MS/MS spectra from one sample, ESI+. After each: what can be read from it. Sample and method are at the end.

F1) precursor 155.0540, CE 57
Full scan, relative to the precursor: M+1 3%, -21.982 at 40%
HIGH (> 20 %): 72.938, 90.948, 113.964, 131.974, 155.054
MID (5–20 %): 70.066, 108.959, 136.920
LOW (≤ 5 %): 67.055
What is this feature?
Likely inorganic or metal-containing ion. RT = 115 s

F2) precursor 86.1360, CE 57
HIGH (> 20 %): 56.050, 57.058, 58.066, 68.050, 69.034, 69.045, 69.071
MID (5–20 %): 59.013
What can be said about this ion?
No confident match or formula. The spectrum may be mixed. RT = 116 s

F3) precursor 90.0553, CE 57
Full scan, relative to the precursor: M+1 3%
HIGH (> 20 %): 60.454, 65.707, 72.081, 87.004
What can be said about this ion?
Composition C3H8NO2+; not identified further. Some main peaks are unassigned, so the spectrum may be mixed. RT = 113 s

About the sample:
Instrument: Thermo Q Exactive HF hybrid Orbitrap
Run type: blank
Data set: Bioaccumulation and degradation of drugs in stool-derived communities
